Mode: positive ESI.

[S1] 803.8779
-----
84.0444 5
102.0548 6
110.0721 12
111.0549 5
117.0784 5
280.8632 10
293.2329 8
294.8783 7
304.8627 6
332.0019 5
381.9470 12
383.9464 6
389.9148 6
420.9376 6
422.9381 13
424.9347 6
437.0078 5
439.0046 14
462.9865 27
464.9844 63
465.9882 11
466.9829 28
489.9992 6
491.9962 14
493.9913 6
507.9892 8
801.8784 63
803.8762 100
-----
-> Small ions: 102.0548 C4H8NO2+, 84.0444 C4H6NO+. No formula scored well. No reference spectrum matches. tR 7.0 min.

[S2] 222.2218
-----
93.0706 2 "C7H9+"
95.0860 2 "C7H11+"
96.0808 2 "C6H10N+"
201.1971 2
220.2056 4
222.2215 100 "precursor"
-----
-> Likely formula C15H27N ([M+H]+, ion C15H28N+). tR 7.1 min.
Chance of each structure for C15H27N [M+H]+: CC1(C)CC2CCCCC2C2CCCCN21 0.07; pentadec-3-enenitrile, CCCCCCCCCCCC=CCC#N 0.06; CCC1CCC2CCCC3CCCC1(C)N32 (in silico) 0.03; something else 0.84

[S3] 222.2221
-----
69.0707 2 "C5H9+"
81.0705 2 "C6H9+"
84.0815 2 "C5H10N+"
95.0860 2 "C7H11+"
96.0823 2 "C6H10N+"
201.1971 2
220.2064 3
222.2216 100 "precursor"
-----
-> Likely formula C15H27N ([M+H]+, ion C15H28N+). tR 7.1 min.
Chance of each structure for C15H27N [M+H]+: C=CCCCCCCCCCCCCC#N (in silico) 0.14; something else 0.86

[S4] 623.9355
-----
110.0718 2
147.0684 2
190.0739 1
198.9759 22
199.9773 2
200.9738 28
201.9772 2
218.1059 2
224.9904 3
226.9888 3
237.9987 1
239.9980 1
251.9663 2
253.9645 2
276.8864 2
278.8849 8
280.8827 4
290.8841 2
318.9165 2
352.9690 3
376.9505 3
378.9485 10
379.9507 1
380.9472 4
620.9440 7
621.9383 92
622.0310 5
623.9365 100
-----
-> Likely inorganic or metal-containing ion. tR 7.1 min.

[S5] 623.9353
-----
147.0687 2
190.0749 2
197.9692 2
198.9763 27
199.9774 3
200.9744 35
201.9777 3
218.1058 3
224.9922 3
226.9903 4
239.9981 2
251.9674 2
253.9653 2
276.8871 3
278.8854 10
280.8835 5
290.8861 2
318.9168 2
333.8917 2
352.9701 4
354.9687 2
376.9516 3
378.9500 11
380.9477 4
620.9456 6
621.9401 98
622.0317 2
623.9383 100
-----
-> Likely inorganic or metal-containing ion. tR 7.1 min.

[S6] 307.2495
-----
96.0564 8 "C4H6N3+"
122.0723 13 "C6H8N3+"
124.0520 3
124.0880 100 "C6H10N3+"
125.0914 7
141.1150 4
167.0942 8 "C7H11N4O+"
167.1441 4
307.2512 98 "precursor"
-----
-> Tentative composition C17H31N4O+. tR 7.2 min.

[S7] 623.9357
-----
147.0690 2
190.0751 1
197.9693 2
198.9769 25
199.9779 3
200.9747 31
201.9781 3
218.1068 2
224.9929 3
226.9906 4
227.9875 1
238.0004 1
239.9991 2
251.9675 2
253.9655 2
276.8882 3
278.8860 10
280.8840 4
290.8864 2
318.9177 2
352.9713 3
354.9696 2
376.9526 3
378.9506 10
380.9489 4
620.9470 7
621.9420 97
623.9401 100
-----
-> Likely inorganic or metal-containing ion. tR 7.2 min.

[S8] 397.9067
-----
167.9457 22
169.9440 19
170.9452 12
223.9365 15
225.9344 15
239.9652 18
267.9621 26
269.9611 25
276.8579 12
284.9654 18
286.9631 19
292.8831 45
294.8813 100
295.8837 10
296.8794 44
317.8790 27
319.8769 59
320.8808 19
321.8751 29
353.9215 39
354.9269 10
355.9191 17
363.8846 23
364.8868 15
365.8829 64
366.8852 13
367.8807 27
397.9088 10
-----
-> Likely inorganic or metal-containing ion. tR 7.2 min.

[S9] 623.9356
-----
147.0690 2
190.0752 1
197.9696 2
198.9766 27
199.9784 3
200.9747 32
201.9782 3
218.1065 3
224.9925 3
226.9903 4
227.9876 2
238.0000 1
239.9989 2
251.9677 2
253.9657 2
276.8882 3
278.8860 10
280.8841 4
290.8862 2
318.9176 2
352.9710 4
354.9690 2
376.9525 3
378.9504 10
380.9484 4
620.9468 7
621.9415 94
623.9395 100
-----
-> Likely inorganic or metal-containing ion. tR 7.2 min.

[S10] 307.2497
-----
96.0568 8 "C4H6N3+"
122.0720 8 "C6H8N3+"
124.0519 21 "C5H6N3O+"
124.0879 79 "C6H10N3+"
125.0905 5
141.1145 8 "C6H13N4+"
167.0934 7 "C7H11N4O+"
167.1455 2
184.1710 3 "C11H22NO+"
307.2513 100 "precursor"
-----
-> Tentative composition C17H31N4O+. tR 7.2 min.

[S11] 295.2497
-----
72.0821 17 "C4H10N+"
84.0816 14 "C5H10N+"
96.0568 7
98.0721 7 "C4H8N3+"
110.0724 92 "C5H8N3+"
124.0880 82 "C6H10N3+"
141.1152 6
243.1401 5
293.2362 73
293.2973 100
295.2513 91 "precursor"
-----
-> Likely formula C16H30N4O ([M+H]+, ion C16H31N4O+). A better scan would help confirm this. tR 7.2 min.

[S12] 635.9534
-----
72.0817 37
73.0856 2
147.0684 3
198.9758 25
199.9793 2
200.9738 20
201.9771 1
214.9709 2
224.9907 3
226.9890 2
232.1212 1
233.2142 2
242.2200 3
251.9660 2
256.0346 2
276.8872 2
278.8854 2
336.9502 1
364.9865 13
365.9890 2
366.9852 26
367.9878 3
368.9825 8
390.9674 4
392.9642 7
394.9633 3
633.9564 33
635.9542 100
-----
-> Likely inorganic or metal-containing ion. tR 7.3 min.

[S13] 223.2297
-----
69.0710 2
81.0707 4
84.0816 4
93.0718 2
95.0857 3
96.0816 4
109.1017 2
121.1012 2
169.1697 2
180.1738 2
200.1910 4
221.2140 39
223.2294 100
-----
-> No formula scored well. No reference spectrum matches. tR 7.3 min.

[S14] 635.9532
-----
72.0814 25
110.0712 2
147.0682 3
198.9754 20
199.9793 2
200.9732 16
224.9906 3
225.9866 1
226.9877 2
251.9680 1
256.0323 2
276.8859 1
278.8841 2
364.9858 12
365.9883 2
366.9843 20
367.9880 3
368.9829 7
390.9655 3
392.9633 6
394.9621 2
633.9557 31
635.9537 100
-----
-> Likely inorganic or metal-containing ion. tR 7.4 min.

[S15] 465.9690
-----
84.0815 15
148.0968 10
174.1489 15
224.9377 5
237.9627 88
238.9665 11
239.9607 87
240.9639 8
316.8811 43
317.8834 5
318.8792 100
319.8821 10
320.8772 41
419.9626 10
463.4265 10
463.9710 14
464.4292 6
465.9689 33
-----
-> Likely inorganic or metal-containing ion. tR 7.4 min.

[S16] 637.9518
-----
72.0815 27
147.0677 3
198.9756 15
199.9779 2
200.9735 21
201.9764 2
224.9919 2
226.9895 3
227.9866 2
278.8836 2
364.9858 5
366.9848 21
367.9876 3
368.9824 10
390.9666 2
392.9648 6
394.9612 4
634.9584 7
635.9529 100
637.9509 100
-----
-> Likely inorganic or metal-containing ion. tR 7.4 min.

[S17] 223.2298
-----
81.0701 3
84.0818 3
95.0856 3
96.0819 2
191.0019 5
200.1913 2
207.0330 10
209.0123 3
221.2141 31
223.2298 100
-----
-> No formula scored well. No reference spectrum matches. tR 7.4 min.

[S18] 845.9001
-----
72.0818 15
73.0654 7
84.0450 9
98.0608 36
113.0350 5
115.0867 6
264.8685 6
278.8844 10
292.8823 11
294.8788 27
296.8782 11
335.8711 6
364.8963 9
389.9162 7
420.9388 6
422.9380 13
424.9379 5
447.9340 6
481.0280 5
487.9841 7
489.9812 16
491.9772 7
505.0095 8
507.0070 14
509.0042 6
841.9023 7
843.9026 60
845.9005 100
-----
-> Small ions: 115.0867 C5H11N2O+, 84.0450 C4H6NO+, 72.0818 C4H10N+. No formula scored well. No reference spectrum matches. tR 7.4 min.

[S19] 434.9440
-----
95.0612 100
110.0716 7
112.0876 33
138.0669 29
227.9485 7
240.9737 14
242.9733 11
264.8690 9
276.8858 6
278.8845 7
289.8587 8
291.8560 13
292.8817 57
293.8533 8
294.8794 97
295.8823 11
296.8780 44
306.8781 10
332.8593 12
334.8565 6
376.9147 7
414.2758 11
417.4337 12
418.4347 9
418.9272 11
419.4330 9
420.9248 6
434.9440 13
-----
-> Likely inorganic or metal-containing ion. tR 7.4 min.

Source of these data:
Species: Pseudoceratina (sponge)
Method: C18 reversed phase, positive ESI, Bruker ImpactII Qq-TOF
Extract: dichloromethane-methanol (1:1)
Material: frozen sponge tissue
Title: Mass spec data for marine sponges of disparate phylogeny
